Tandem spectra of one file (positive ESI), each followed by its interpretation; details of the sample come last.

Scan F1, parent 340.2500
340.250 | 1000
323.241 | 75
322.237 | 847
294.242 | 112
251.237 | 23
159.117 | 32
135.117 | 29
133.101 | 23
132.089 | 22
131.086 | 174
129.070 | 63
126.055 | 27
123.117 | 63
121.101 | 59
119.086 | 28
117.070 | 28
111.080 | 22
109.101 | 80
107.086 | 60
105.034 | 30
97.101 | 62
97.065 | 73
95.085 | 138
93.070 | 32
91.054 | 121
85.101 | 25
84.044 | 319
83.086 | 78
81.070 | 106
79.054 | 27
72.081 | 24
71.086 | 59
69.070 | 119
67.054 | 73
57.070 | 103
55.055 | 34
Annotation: Best ion formula, uncertain: C19H34NO4+. This scan alone may not settle the call. RT = 5.1 min.
Peak assignments: 55.055 C4H7+ | 57.070 C4H9+ | 67.054 C5H7+ | 69.070 C5H9+ | 71.086 C5H11+ | 81.070 C6H9+ | 83.086 C6H11+ | 84.044 C4H6NO+ | 91.054 C7H7+ | 95.085 C7H11+ | 97.065 C6H9O+ | 97.101 C7H13+ | 107.086 C8H11+ | 109.101 C8H13+ | 121.101 C9H13+ | 123.117 C9H15+ | 129.070 C10H9+ | 131.086 C10H11+ | 294.242 C18H32NO2+ | 322.237 C19H32NO3+ | 340.250 C19H34NO4+ precursor

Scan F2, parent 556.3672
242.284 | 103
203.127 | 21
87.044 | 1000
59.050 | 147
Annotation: Formula candidates: C30H54NO6S+, score 0.64. The first would be C30H53NO6S as [M+H]+. Under C30H54NO6S+: assigned ions: 242.284 C16H36N+, 87.044 C4H7O2+, 59.050 C3H7O+. RT = 5.1 min

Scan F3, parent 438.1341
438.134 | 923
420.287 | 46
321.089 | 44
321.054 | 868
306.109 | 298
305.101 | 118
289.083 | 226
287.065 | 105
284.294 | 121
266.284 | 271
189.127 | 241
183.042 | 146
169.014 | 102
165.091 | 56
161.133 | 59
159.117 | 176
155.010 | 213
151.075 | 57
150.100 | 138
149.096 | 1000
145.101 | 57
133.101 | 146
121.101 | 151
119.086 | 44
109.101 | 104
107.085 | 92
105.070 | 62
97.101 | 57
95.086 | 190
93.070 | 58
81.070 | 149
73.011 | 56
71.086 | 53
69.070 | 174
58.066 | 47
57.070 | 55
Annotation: Fragments with one fitting formula: 161.133 C12H17+, 159.117 C12H15+, 145.101 C11H13+, 133.101 C10H13+, 121.101 C9H13+, 109.101 C8H13+, 107.085 C8H11+, 105.070 C8H9+, 97.101 C7H13+, 95.086 C7H11+, 93.070 C7H9+, 81.070 C6H9+, 71.086 C5H11+, 69.070 C5H9+, 57.070 C4H9+. RT = 5.1 min

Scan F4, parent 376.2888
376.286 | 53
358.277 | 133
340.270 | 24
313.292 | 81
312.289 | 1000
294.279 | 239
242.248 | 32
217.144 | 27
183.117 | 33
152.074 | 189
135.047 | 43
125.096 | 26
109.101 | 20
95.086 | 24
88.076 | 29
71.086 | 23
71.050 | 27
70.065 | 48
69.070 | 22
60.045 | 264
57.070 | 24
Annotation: Ion C20H42NO3S+, likely [M+H]+ of C20H41NO3S; structure open. RT = 5.2 min.
Peak assignments: 60.045 C2H6NO+ | 70.065 C4H8N+ | 135.047 C5H11O2S+ | 152.074 C5H14NO2S+ | 294.279 C19H36NO+ | 312.289 C19H38NO2+ | 358.277 C20H40NO2S+ | 376.286 C20H42NO3S+ precursor

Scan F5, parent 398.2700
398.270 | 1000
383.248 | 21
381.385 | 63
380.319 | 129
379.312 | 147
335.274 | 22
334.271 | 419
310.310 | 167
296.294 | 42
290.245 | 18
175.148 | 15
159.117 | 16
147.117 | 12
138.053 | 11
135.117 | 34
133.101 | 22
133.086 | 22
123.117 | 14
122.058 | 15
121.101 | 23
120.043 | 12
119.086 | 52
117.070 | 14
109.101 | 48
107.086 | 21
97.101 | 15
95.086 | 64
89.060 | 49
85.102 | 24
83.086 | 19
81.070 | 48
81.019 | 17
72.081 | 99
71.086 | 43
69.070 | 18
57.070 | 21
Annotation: Ion C20H41NNaO3S+, likely [M+Na]+ of C20H41NO3S; structure open. This ion alone may not settle the call. RT = 5.2 min.
Peak assignments: 57.070 C4H9+ | 69.070 C5H9+ | 71.086 C5H11+ | 72.081 C4H10N+ | 81.070 C6H9+ | 83.086 C6H11+ | 85.102 C6H13+ | 95.086 C7H11+ | 107.086 C8H11+ | 109.101 C8H13+ | 119.086 C9H11+ | 121.101 C9H13+ | 133.101 C10H13+ | 135.117 C10H15+ | 290.245 C17H33NNaO+ | 296.294 C19H38NO+ | 310.310 C20H40NO+ | 334.271 C19H37NNaO2+ | 398.270 C20H41NNaO3S+ precursor

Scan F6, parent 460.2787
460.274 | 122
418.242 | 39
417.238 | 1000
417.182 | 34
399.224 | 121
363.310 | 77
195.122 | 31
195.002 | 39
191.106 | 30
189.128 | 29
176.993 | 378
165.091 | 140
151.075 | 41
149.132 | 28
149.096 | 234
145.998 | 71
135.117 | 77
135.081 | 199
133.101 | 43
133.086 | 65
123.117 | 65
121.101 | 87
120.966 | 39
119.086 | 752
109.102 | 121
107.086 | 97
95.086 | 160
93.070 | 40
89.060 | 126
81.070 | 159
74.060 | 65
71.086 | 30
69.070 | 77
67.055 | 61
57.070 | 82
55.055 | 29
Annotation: Ion C21H44NNaO6P+, likely [M+Na]+ of C21H44NO6P; structure open. RT = 5.2 min.
Peak assignments: 57.070 C4H9+ | 67.055 C5H7+ | 69.070 C5H9+ | 74.060 C3H8NO+ | 81.070 C6H9+ | 93.070 C7H9+ | 95.086 C7H11+ | 107.086 C8H11+ | 109.102 C8H13+ | 119.086 C9H11+ | 121.101 C9H13+ | 123.117 C9H15+ | 133.101 C10H13+ | 135.081 C9H11O+ | 135.117 C10H15+ | 145.998 C2H6NNaO3P+ | 149.096 C10H13O+ | 151.075 C9H11O2+ | 165.091 C10H13O2+ | 176.993 C3H7NaO5P+ | 417.238 C19H39NaO6P+

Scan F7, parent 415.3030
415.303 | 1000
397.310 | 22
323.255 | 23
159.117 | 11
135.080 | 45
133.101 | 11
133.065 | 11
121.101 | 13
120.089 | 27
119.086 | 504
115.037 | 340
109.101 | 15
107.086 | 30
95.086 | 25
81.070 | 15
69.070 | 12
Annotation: Ion C21H44NaO6+, likely [M+Na]+ of C21H44O6; structure open. This ion alone may not settle the call. RT = 5.2 min.
Peak assignments: 95.086 C7H11+ | 107.086 C8H11+ | 115.037 C3H8NaO3+ | 119.086 C9H11+ | 135.080 C9H11O+ | 323.255 C18H36NaO3+ | 415.303 C21H44NaO6+ precursor

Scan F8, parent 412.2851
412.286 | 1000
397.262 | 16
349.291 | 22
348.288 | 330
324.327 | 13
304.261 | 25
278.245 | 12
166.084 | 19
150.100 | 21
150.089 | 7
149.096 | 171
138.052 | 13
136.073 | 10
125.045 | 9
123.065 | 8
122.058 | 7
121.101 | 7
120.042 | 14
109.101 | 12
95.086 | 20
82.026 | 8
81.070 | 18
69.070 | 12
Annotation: Ion C21H43NNaO3S+, likely [M+Na]+ of C21H43NO3S; structure open. This ion alone may not settle the call. RT = 5.3 min.
Peak assignments: 81.070 C6H9+ | 95.086 C7H11+ | 149.096 C10H13O+ | 166.084 C7H13NNaO2+ | 304.261 C18H35NNaO+ | 348.288 C20H39NNaO2+ | 412.286 C21H43NNaO3S+ precursor

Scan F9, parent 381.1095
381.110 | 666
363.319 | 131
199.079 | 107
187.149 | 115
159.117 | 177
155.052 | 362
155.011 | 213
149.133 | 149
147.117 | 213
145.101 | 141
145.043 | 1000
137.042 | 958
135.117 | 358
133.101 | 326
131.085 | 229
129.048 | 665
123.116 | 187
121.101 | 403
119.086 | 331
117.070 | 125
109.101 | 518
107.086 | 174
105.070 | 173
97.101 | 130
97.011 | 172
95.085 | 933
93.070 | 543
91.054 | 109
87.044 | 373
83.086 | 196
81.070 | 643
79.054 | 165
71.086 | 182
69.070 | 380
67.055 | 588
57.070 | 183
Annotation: Fragments with one fitting formula: 159.117 C12H15+, 149.133 C11H17+, 147.117 C11H15+, 145.101 C11H13+, 135.117 C10H15+, 133.101 C10H13+, 131.085 C10H11+, 123.116 C9H15+, 121.101 C9H13+, 119.086 C9H11+, 117.070 C9H9+, 109.101 C8H13+, 107.086 C8H11+, 105.070 C8H9+, 97.101 C7H13+, 95.085 C7H11+, 93.070 C7H9+, 91.054 C7H7+, 87.044 C4H7O2+, 83.086 C6H11+, 81.070 C6H9+, 79.054 C6H7+, 71.086 C5H11+, 69.070 C5H9+, 67.055 C5H7+, 57.070 C4H9+. RT = 5.3 min

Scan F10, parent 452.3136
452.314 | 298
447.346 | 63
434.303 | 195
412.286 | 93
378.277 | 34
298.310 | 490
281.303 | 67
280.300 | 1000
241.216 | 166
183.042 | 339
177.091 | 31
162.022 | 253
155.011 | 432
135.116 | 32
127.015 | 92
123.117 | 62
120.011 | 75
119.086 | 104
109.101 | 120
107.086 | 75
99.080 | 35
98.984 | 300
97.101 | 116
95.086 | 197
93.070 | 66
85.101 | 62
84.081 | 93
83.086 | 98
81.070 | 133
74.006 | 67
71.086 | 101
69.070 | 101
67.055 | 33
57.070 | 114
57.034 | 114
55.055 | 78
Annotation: Ion C22H47NO6P+, likely [M+H]+ of C22H46NO6P; structure open. Likely class: Glycerophospholipids. RT = 5.3 min.
Peak assignments: 55.055 C4H7+ | 57.034 C3H5O+ | 57.070 C4H9+ | 69.070 C5H9+ | 71.086 C5H11+ | 81.070 C6H9+ | 83.086 C6H11+ | 84.081 C5H10N+ | 85.101 C6H13+ | 93.070 C7H9+ | 95.086 C7H11+ | 97.101 C7H13+ | 98.984 H4O4P+ | 107.086 C8H11+ | 109.101 C8H13+ | 119.086 C9H11+ | 123.117 C9H15+ | 127.015 C2H8O4P+ | 155.011 C3H8O5P+ | 183.042 C5H12O5P+ | 241.216 C15H29O2+ | 280.300 C19H38N+ | 298.310 C19H40NO+ | 434.303 C22H45NO5P+ | 452.314 C22H47NO6P+ precursor

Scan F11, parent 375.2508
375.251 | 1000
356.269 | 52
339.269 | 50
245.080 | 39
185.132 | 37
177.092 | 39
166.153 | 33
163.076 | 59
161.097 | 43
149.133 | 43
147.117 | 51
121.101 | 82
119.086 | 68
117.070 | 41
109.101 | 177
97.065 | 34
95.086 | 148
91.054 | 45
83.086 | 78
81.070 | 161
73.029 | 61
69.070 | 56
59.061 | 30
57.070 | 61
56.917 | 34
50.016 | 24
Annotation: Fragments with one fitting formula: 149.133 C11H17+, 147.117 C11H15+, 121.101 C9H13+, 119.086 C9H11+, 117.070 C9H9+, 109.101 C8H13+, 97.065 C6H9O+, 95.086 C7H11+, 91.054 C7H7+, 83.086 C6H11+, 81.070 C6H9+, 73.029 C3H5O2+, 69.070 C5H9+, 59.061 C2H7N2+, 57.070 C4H9+. Often a marker: 91.054 (benzyl or tropylium); isomers are possible. Formula candidates: C23H35O4+, score 0.27. RT = 5.4 min

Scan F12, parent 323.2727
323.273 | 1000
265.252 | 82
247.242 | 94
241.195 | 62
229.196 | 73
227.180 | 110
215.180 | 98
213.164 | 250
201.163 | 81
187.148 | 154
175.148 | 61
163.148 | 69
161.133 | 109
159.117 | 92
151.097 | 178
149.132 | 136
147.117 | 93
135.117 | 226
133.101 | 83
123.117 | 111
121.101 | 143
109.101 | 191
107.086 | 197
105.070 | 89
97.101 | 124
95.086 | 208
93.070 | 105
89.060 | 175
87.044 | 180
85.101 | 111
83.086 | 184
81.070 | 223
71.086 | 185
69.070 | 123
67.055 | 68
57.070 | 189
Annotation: Ion formula C24H35+; adduct and structure open. This scan alone may not settle the call. RT = 5.4 min.
Peak assignments: 57.070 C4H9+ | 67.055 C5H7+ | 69.070 C5H9+ | 71.086 C5H11+ | 81.070 C6H9+ | 83.086 C6H11+ | 85.101 C6H13+ | 93.070 C7H9+ | 95.086 C7H11+ | 97.101 C7H13+ | 105.070 C8H9+ | 107.086 C8H11+ | 109.101 C8H13+ | 121.101 C9H13+ | 123.117 C9H15+ | 133.101 C10H13+ | 135.117 C10H15+ | 147.117 C11H15+ | 149.132 C11H17+ | 159.117 C12H15+ | 161.133 C12H17+ | 163.148 C12H19+ | 175.148 C13H19+ | 187.148 C14H19+ | 201.163 C15H21+ | 213.164 C16H21+ | 215.180 C16H23+ | 227.180 C17H23+ | 229.196 C17H25+ | 241.195 C18H25+ | 247.242 C18H31+ | 323.273 C24H35+ precursor

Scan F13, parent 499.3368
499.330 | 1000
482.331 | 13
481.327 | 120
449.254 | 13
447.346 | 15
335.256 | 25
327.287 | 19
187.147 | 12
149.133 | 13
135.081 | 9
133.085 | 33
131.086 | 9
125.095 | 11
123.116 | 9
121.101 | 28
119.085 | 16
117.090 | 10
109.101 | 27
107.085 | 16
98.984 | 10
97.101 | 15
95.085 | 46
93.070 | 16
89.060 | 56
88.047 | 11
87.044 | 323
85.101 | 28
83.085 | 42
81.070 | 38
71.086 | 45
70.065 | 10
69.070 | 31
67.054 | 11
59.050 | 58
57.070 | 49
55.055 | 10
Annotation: Losses from the precursor: H2O to 481.327. Formula candidates: C26H47N2O7+, score 0.84. The first would be C26H46N2O7 as [M+H]+. Under C26H47N2O7+: fragment formulas: 481.327 C26H45N2O6+, 335.256 C21H35O3+, 121.101 C9H13+, 119.085 C9H11+, 109.101 C8H13+, 107.085 C8H11+, 97.101 C7H13+, 95.085 C7H11+, 93.070 C7H9+, 87.044 C4H7O2+, 85.101 C6H13+, 83.085 C6H11+, 81.070 C6H9+, 71.086 C5H11+, 69.070 C5H9+, 59.050 C3H7O+, 57.070 C4H9+. RT = 5.4 min

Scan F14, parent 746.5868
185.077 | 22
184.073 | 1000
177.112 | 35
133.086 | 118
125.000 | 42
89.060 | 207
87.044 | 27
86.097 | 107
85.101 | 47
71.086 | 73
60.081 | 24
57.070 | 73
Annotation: Fragments with one fitting formula: 89.060 C4H9O2+, 86.097 C5H12N+, 71.086 C5H11+, 57.070 C4H9+. Often a marker: 89.060 (polyethylene glycol unit); isomers are possible. RT = 5.4 min

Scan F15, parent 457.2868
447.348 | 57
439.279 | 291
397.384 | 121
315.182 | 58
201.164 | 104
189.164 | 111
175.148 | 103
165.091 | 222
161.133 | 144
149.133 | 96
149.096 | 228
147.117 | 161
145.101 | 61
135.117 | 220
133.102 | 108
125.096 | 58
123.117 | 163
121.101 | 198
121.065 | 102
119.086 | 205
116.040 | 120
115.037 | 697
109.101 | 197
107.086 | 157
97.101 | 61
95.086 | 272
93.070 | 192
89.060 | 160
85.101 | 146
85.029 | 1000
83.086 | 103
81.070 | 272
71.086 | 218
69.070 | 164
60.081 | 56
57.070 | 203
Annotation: Fragments with one fitting formula: 161.133 C12H17+, 149.133 C11H17+, 147.117 C11H15+, 145.101 C11H13+, 135.117 C10H15+, 133.102 C10H13+, 123.117 C9H15+, 121.101 C9H13+, 121.065 C8H9O+, 119.086 C9H11+, 109.101 C8H13+, 107.086 C8H11+, 97.101 C7H13+, 95.086 C7H11+, 93.070 C7H9+, 89.060 C4H9O2+, 85.101 C6H13+, 85.029 C4H5O2+, 83.086 C6H11+, 81.070 C6H9+, 71.086 C5H11+, 69.070 C5H9+, 60.081 C3H10N+, 57.070 C4H9+. Often a marker: 89.060 (polyethylene glycol unit), 85.029 (the acylcarnitine marker); isomers are possible. RT = 5.4 min

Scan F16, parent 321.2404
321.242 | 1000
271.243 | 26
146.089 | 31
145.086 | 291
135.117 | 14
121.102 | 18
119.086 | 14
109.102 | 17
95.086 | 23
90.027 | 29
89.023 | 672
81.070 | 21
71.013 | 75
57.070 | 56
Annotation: Best ion formula, uncertain: C20H33O3+. This scan alone may not settle the call. RT = 5.5 min.
Peak assignments: 57.070 C4H9+ | 71.013 C3H3O2+ | 89.023 C3H5O3+ | 145.086 C7H13O3+ | 321.242 C20H33O3+ precursor

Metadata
Organism or sample type: Homo sapiens
Mass spectrometer: Q Exactive
Extract: ethanol-water (9:1)
Material: feces
Clinical group: healthy
Method: C18 positive ESI, Q Exactive
Dataset: Amerindians UrbanizationGradient
